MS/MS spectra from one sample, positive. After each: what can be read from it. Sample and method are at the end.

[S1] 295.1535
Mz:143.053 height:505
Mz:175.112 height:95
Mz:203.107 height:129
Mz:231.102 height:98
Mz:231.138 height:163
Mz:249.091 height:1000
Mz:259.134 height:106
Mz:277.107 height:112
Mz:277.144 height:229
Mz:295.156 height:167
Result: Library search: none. No confident formula. RT 5.3 min.

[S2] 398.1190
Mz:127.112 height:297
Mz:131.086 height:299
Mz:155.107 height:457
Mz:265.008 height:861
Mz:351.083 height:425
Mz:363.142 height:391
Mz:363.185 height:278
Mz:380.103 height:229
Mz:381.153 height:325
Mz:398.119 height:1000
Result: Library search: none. No confident formula. By mass alone: 155.107 C9H15O2+, 131.086 C10H11+, 127.112 C8H15O+. RT 5.5 min.

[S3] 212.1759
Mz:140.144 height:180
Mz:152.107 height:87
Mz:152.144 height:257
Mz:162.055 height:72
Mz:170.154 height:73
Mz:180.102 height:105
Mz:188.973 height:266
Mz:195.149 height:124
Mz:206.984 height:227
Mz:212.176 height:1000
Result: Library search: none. No confident formula. By mass alone: 170.154 C10H20NO+, 152.144 C10H18N+, 152.107 C9H14NO+, 140.144 C9H18N+. RT 5.4 min.

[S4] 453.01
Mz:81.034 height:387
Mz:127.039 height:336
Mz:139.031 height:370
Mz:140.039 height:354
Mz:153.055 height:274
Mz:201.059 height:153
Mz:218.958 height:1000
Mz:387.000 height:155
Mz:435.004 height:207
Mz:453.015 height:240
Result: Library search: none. No confident formula. By mass alone: 153.055 C8H9O3+, 127.039 C6H7O3+, 81.034 C5H5O+. RT 5.4 min.

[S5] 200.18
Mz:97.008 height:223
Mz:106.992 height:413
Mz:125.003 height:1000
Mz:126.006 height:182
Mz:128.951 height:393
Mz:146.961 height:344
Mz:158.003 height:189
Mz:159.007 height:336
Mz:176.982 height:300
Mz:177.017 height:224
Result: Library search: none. No confident formula. RT 5.0 min.

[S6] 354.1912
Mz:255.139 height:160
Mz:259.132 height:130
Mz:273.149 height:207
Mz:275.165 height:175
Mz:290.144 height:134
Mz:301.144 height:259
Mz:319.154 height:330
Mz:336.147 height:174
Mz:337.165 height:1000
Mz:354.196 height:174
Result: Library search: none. No confident formula. RT 5.3 min.

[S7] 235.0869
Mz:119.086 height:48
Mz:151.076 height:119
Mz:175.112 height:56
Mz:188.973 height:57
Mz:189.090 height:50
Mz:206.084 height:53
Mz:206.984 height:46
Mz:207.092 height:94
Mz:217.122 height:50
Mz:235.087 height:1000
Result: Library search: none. No confident formula. By mass alone: 119.086 C9H11+. RT 5.5 min.

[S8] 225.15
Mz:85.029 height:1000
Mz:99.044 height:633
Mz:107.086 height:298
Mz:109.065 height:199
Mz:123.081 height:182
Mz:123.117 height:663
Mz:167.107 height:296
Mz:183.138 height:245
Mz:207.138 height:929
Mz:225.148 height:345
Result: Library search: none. No confident formula. By mass alone: 123.117 C9H15+, 123.081 C8H11O+, 109.065 C7H9O+, 107.086 C8H11+, 99.044 C5H7O2+, 85.029 C4H5O2+. RT 5.2 min.

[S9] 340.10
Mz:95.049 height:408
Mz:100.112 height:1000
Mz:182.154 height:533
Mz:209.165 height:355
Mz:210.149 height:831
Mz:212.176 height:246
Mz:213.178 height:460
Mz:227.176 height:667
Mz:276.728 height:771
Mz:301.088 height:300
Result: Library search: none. No confident formula. By mass alone: 100.112 C6H14N+, 95.049 C6H7O+. RT 5.4 min.

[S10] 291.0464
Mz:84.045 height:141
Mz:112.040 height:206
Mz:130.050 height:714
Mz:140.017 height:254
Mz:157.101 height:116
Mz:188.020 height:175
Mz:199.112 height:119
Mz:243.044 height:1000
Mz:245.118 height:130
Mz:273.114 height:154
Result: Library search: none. No confident formula. By mass alone: 130.050 C5H8NO3+, 84.045 C4H6NO+. RT 5.1 min.

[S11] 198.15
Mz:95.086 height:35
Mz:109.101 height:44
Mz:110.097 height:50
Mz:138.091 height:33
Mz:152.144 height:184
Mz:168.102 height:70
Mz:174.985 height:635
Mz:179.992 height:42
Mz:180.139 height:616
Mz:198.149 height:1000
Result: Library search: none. No confident formula. By mass alone: 152.144 C10H18N+, 110.097 C7H12N+, 109.101 C8H13+, 95.086 C7H11+. RT 5.5 min.

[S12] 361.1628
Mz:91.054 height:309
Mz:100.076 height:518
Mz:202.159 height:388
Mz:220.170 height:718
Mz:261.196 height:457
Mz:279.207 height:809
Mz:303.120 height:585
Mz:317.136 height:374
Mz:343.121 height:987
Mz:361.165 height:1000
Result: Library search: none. No confident formula. By mass alone: 100.076 C5H10NO+, 91.054 C7H7+. Commonly read as 91.054 (benzyl or tropylium), though other structures fit. RT 4.9 min.

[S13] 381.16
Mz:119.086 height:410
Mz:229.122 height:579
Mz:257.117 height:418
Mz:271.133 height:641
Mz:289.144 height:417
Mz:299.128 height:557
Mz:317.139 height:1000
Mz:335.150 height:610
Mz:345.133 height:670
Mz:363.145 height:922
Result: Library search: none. No confident formula. By mass alone: 119.086 C9H11+. RT 5.0 min.

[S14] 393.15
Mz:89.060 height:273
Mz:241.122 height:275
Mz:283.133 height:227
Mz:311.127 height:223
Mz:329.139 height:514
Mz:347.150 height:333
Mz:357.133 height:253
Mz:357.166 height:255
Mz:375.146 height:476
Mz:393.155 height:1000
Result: Likely calcium adduct ion: CaC15H31NO6S+. RT 5.1 min.

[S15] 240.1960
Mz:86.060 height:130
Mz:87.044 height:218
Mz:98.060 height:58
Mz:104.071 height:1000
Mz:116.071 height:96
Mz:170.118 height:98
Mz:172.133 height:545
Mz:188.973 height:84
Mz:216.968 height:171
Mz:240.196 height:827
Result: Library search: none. No confident formula. By mass alone: 172.133 C9H18NO2+, 170.118 C9H16NO2+, 116.071 C5H10NO2+, 104.071 C4H10NO2+, 98.060 C5H8NO+, 87.044 C4H7O2+, 86.060 C4H8NO+. RT 4.9 min.

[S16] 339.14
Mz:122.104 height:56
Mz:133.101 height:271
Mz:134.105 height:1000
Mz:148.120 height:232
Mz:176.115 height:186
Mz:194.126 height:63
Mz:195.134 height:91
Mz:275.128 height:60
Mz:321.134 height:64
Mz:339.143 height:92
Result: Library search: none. No confident formula. By mass alone: 133.101 C10H13+. RT 5.0 min.

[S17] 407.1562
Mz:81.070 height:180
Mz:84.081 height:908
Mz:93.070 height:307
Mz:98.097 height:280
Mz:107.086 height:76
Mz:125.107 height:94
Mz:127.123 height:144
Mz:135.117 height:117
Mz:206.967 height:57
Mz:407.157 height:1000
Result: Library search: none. No confident formula. By mass alone: 135.117 C10H15+, 127.123 C7H15N2+, 125.107 C7H13N2+, 107.086 C8H11+, 98.097 C6H12N+, 93.070 C7H9+, 84.081 C5H10N+, 81.070 C6H9+. Commonly read as 84.081 (lysine or pipecolate immonium), though other structures fit. RT 5.3 min.

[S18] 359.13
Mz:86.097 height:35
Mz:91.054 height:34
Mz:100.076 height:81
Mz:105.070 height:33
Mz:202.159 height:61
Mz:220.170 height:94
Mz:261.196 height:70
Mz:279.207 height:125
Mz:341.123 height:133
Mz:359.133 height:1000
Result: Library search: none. No confident formula. By mass alone: 105.070 C8H9+, 100.076 C5H10NO+, 91.054 C7H7+, 86.097 C5H12N+. Commonly read as 91.054 (benzyl or tropylium), 86.097 (leucine or isoleucine immonium), though other structures fit. RT 5.0 min.

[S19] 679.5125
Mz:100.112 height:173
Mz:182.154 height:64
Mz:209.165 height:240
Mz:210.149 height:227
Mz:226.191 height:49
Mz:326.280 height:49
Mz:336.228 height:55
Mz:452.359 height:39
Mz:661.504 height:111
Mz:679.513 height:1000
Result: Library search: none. No confident formula. By mass alone: 100.112 C6H14N+. RT 5.4 min.

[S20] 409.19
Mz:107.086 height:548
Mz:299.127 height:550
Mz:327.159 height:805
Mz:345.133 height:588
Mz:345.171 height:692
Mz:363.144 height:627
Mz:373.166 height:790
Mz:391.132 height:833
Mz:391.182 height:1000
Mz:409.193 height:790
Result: Likely calcium adduct ion: CaC17H36NO5Cl+. RT 5.4 min.

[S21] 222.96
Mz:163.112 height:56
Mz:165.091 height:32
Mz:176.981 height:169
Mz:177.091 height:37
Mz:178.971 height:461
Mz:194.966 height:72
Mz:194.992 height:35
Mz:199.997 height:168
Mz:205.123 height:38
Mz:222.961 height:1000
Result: Likely inorganic or metal-containing ion. A better scan would help confirm this. RT 5.3 min.

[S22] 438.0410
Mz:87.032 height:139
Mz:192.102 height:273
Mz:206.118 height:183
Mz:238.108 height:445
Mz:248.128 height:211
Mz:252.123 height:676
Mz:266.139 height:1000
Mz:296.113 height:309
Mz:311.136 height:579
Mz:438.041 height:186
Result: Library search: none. No confident formula. RT 5.0 min.

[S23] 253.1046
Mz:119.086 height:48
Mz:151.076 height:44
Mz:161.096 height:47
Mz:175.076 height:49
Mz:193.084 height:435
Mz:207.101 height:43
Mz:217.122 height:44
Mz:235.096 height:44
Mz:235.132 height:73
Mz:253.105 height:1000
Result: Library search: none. No confident formula. RT 5.0 min.

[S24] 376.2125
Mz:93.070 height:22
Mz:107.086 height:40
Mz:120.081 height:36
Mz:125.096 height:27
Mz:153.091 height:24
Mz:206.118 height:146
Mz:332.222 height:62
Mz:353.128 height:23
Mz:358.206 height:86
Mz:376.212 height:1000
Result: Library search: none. No confident formula. By mass alone: 125.096 C8H13O+, 120.081 C8H10N+, 107.086 C8H11+, 93.070 C7H9+. Commonly read as 120.081 (phenylalanine immonium), though other structures fit. RT 5.0 min.

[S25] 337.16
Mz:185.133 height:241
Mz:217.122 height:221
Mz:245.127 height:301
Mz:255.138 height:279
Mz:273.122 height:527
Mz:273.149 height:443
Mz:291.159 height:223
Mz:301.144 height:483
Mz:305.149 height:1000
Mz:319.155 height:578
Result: Likely calcium adduct ion: CaC13H31NO4S+. RT 5.5 min.

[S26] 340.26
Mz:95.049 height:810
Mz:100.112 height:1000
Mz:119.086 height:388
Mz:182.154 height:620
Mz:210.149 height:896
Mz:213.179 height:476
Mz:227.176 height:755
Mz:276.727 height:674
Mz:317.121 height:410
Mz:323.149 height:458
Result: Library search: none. No confident formula. By mass alone: 119.086 C9H11+, 100.112 C6H14N+, 95.049 C6H7O+. RT 5.4 min.

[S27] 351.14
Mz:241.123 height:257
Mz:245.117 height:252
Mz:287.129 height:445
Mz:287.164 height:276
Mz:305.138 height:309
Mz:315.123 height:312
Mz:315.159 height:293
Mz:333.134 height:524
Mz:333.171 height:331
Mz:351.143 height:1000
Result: Likely calcium adduct ion: CaC18H28O2Cl+. RT 5.3 min.

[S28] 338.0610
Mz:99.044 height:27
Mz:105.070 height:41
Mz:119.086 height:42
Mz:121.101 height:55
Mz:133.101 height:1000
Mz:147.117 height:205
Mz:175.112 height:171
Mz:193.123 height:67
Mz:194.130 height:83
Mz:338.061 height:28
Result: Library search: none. No confident formula. By mass alone: 133.101 C10H13+, 121.101 C9H13+. RT 5.1 min.

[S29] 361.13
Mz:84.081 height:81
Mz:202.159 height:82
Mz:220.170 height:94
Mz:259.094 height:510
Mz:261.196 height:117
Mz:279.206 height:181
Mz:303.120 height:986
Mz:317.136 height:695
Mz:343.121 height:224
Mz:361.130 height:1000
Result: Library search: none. No confident formula. By mass alone: 84.081 C5H10N+. RT 4.9 min.

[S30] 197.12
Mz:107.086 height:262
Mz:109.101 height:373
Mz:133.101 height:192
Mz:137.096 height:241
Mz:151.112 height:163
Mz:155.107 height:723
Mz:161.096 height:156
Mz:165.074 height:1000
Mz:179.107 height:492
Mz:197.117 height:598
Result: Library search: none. No confident formula. RT 5.3 min.

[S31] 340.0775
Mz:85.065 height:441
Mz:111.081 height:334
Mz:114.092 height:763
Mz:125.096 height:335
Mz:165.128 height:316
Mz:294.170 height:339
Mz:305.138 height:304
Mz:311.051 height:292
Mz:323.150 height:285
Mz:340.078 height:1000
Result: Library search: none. No confident formula. By mass alone: 125.096 C8H13O+, 114.092 C6H12NO+, 111.081 C7H11O+, 85.065 C5H9O+. RT 5.1 min.

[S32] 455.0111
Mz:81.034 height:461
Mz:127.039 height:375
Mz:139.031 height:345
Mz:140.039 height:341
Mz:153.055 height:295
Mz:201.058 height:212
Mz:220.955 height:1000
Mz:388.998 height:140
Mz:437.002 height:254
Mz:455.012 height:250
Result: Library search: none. No confident formula. By mass alone: 153.055 C8H9O3+, 127.039 C6H7O3+, 81.034 C5H5O+. RT 5.4 min.

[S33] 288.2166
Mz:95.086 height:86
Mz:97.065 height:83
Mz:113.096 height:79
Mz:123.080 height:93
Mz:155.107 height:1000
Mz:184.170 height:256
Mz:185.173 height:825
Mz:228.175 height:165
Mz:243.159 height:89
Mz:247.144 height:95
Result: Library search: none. No confident formula. By mass alone: 155.107 C9H15O2+, 113.096 C7H13O+, 97.065 C6H9O+, 95.086 C7H11+. RT 5.5 min.

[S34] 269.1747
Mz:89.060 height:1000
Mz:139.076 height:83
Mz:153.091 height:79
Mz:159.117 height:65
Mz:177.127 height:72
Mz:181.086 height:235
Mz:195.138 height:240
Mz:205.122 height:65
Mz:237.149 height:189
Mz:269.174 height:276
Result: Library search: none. No confident formula. By mass alone: 89.060 C4H9O2+. Commonly read as 89.060 (polyethylene glycol unit), though other structures fit. RT 5.2 min.

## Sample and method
Study organism: Pseudonitzschia
Instrument: Q-Exactive
Preparation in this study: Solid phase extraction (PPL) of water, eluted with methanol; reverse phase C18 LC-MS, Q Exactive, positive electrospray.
Setting: coastal seawater site
Material: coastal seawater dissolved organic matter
Extract: unfiltered
Dataset: Pseudonitzschia Metabolomes
